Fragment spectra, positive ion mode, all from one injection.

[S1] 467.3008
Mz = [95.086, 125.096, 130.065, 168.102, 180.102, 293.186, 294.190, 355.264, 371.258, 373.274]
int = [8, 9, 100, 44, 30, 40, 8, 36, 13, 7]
Low-mass fragments fit 130.065 C9H8N+, 125.096 C8H13O+, 95.086 C7H11+. Retention 255 s.

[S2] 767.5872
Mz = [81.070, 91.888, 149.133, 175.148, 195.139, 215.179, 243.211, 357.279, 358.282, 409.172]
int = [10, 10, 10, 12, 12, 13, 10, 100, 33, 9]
Low-mass fragments fit 149.133 C11H17+, 81.070 C6H9+. Retention 299 s.

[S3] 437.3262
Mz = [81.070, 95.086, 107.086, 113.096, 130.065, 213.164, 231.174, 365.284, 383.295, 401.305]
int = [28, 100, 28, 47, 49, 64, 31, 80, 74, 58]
assignment = ["C6H9+", "C7H11+", "C8H11+", "C7H13O+", "", "C16H21+", "C16H23O+", "C26H37O+ loss of H8O4", "C26H39O2+ loss of 3 H2O", "C26H41O3+ loss of 2 H2O"]
Likely formula C26H44O5 ([M+H]+, ion C26H45O5+). Likely class: Steroids and steroid derivatives. Retention 235 s.

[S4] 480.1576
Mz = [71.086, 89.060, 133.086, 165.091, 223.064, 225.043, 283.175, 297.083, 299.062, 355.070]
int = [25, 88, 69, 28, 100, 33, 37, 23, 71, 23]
Low-mass fragments fit 133.086 C6H13O3+, 89.060 C4H9O2+, 71.086 C5H11+. Retention 384 s.

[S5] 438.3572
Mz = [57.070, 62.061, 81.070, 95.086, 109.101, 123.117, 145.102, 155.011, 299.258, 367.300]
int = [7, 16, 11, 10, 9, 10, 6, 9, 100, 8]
assignment = ["C4H9+", "C2H8NO+", "C6H9+", "C7H11+", "C8H13+", "C9H15+", "C11H13+", "", "C18H35O3+", "C26H39O+ loss of H9NO3"]
Ion formula probably C26H48NO4+. This scan alone may not settle the call. Retention 296 s.

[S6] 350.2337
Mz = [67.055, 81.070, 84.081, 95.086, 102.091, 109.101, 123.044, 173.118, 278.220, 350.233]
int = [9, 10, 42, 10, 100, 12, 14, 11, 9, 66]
Formula candidates: C20H32NO4+ (76% of fragment height). Under C20H32NO4+: peaks explained: 173.118 C9H17O3+, 123.044 C7H7O2+, 109.101 C8H13+, 102.091 C5H12NO+, 95.086 C7H11+, 84.081 C5H10N+, 81.070 C6H9+, 67.055 C5H7+. Retention 230 s.

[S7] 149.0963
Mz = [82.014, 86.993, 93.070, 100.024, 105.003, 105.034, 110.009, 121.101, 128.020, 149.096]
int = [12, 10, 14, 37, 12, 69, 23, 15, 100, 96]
Ion formula probably C10H13O+. Retention 276 s.

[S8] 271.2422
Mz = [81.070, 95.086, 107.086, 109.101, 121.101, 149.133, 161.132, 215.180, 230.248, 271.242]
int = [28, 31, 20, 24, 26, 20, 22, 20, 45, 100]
assignment = ["C6H9+", "C7H11+", "C8H11+", "C8H13+", "C9H13+", "C11H17+", "C12H17+", "C16H23+ loss of C4H8", "", "C20H31+ (precursor)"]
Ion formula C20H31+; adduct and structure open. Retention 331 s.

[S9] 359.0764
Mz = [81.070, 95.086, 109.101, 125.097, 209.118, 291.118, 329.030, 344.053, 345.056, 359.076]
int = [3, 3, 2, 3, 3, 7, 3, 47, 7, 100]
assignment = ["C6H9+", "", "", "", "", "", "C16H9O8+ loss of C2H6", "C17H12O8+•", "", "C18H15O8+ (precursor)"]
Likely formula C18H14O8 ([M+H]+, ion C18H15O8+). Likely class: Flavonoids. Retention 268 s.

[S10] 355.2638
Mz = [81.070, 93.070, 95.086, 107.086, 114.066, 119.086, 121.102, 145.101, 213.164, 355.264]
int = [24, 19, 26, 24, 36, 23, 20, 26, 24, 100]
assignment = ["C6H9+", "C7H9+", "C7H11+", "C8H11+", "", "C9H11+", "C9H13+", "C11H13+", "C16H21+", "C24H35O2+ (precursor)"]
Ion formula C24H35O2+; adduct and structure open. Likely class: Steroids and steroid derivatives. May be an in-source fragment. Retention 227 s.

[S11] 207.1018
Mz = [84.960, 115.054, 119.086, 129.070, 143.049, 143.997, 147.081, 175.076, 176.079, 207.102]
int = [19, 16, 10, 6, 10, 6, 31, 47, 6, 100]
assignment = ["", "C9H7+ loss of C3H8O3", "C9H11+ loss of C3H4O3", "C10H9+ loss of C2H6O3", "C10H7O+ loss of C2H8O2", "", "C10H11O+ loss of C2H4O2", "C11H11O2+ loss of CH4O", "", "C12H15O3+ (precursor)"]
Ion formula probably C12H15O3+. May be an in-source fragment. Retention 258 s.

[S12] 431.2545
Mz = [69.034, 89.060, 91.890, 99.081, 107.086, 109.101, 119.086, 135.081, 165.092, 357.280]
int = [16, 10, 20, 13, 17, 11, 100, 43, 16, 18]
Formula candidates: C24H35N2O5+ (85% of fragment height). Under C24H35N2O5+: peaks explained: 165.092 C10H13O2+, 135.081 C9H11O+, 119.086 C9H11+, 109.101 C8H13+, 107.086 C8H11+, 99.081 C6H11O+, 69.034 C4H5O+. Retention 297 s.

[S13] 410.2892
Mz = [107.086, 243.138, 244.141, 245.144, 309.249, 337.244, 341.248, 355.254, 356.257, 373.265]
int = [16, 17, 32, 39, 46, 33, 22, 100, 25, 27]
Low-mass fragments fit 107.086 C8H11+. Retention 241 s.

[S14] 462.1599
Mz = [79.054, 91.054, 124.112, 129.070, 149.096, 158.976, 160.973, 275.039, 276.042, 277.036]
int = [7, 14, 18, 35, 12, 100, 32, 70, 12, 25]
assignment = ["C6H7+", "C7H7+", "C8H14N+", "C10H9+", "C10H13O+", "C7H5Cl2+", "", "C16H13Cl2+", "", ""]
Ion formula probably C25H30Cl2NO3+. Retention 306 s.

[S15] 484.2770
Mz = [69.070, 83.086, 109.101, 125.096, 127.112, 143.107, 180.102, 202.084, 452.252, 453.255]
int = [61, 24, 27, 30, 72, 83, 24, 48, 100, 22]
Mass differences fit CH4O to 452.252. Low-mass fragments fit 143.107 C8H15O2+, 127.112 C8H15O+, 125.096 C8H13O+, 109.101 C8H13+, 83.086 C6H11+, 69.070 C5H9+. Retention 233 s.

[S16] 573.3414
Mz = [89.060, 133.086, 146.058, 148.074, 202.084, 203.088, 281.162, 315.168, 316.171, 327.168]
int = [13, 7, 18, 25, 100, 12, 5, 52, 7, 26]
Low-mass fragments fit 133.086 C6H13O3+, 89.060 C4H9O2+. Retention 299 s.

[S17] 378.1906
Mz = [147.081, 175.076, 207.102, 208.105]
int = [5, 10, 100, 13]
assignment = ["C10H11O+", "C11H11O2+", "C12H15O3+", ""]
Likely formula C20H24O6 ([M+NH4]+, ion C20H28NO6+). Retention 258 s.
Possible structures for C20H24O6 [M+NH4]+ (probability): 17% COc1cc(C2CC(C)c3cc(OC)c(O)c(OC)c32)cc(OC)c1O; 9% COc1cc(C=CC(C)c2cc(OC)c(O)c(OC)c2)cc(OC)c1O; 3% COc1cc(C2CCCc3cc(OC)c(O)c(OC)c32)cc(OC)c1O (in silico); 71% none of these

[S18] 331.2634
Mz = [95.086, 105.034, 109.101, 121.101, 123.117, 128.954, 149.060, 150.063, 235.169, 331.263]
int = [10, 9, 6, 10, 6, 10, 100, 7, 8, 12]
assignment = ["C7H11+", "C7H5O+", "C8H13+", "C9H13+", "C9H15+", "", "C9H9O2+", "", "C15H23O2+ loss of C7H12", "C22H35O2+ (precursor)"]
Likely formula C22H34O2 ([M+H]+, ion C22H35O2+). Retention 318 s.

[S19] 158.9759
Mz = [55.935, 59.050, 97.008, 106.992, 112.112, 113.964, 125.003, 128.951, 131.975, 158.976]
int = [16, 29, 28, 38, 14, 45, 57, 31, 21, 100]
No confident match or formula. Retention 235 s.

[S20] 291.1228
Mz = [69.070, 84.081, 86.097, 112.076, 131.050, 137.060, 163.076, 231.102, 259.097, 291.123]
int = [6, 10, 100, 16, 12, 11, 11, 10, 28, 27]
Mass differences fit CH4O to 259.097, C2H4O2 to 231.102. Low-mass fragments fit 137.060 C8H9O2+, 112.076 C6H10NO+, 86.097 C5H12N+, 84.081 C5H10N+, 69.070 C5H9+. Retention 241 s.
